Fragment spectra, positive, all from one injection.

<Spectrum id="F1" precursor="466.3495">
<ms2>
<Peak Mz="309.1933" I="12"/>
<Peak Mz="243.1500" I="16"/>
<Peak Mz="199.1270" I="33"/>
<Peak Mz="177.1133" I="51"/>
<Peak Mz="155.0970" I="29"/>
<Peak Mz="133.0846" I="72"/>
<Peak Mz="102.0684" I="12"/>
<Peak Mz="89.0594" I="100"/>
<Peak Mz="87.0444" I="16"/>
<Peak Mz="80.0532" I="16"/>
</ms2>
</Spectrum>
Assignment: By mass alone: 89.0594 C4H9O2+. Elutes at 8.3 min.

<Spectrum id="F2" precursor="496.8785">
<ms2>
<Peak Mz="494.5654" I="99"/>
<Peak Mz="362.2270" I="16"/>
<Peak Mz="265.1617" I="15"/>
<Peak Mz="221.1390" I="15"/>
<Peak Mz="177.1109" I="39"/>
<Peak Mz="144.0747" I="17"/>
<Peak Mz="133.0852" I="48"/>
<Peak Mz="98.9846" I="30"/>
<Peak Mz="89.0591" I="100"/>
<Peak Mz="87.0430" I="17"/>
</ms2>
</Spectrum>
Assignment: By mass alone: 133.0852 C6H13O3+, 89.0591 C4H9O2+. Elutes at 8.3 min.

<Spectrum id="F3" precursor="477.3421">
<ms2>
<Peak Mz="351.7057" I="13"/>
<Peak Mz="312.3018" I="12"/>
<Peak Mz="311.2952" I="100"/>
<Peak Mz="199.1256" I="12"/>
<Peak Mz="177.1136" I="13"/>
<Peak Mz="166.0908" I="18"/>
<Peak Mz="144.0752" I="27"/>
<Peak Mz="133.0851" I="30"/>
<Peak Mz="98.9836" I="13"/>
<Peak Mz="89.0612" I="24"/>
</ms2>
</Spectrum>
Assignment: Tentative composition C25H49O8+. Elutes at 8.3 min.

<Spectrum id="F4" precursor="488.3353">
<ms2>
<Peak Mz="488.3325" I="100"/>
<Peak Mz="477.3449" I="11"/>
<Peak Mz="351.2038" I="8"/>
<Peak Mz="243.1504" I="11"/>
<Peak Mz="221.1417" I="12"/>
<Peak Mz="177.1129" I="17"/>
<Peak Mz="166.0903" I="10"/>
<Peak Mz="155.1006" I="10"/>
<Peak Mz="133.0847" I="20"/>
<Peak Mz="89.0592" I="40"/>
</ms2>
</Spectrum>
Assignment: Tentative composition C27H47NNaO5+. This ion alone may not settle the call. Elutes at 8.3 min.

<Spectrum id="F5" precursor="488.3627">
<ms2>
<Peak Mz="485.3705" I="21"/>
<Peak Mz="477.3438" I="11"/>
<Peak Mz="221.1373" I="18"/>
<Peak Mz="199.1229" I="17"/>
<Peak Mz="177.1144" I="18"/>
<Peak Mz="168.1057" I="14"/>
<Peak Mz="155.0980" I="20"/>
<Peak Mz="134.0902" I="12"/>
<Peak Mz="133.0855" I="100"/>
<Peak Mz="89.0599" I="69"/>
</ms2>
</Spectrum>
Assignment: By mass alone: 133.0855 C6H13O3+, 89.0599 C4H9O2+. Elutes at 8.3 min.

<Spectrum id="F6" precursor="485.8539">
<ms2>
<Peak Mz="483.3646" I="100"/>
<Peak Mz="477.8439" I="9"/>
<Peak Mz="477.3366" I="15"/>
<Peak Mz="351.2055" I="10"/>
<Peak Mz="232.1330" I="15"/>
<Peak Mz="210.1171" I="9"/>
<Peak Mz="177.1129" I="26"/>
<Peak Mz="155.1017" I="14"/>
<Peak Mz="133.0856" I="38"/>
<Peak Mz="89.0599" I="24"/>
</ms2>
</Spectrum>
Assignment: By mass alone: 133.0856 C6H13O3+, 89.0599 C4H9O2+. Elutes at 8.3 min.

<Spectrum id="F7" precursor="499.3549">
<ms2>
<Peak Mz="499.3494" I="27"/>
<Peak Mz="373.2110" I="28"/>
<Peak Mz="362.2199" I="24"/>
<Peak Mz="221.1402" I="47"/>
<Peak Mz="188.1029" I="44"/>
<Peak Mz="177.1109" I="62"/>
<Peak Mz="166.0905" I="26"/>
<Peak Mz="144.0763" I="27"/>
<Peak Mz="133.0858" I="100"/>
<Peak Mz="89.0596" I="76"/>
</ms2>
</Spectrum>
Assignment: By mass alone: 144.0763 C5H10N3O2+, 133.0858 C6H13O3+, 89.0596 C4H9O2+. Elutes at 8.3 min.

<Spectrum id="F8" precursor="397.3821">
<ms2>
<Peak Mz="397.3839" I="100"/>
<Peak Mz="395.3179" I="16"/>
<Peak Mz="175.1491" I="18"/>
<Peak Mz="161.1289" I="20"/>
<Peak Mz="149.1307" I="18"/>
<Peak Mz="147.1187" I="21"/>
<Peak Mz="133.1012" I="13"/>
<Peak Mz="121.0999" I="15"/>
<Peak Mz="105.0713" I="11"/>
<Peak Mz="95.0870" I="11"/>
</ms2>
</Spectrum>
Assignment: Tentative composition C29H49+. Elutes at 8.3 min.

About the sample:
Sample origin: Homo sapiens
Acquired on: maXis
Study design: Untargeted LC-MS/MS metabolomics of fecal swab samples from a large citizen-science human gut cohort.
Material: feces
Extract: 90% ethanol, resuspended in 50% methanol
Project: AmericanGut3K dataset
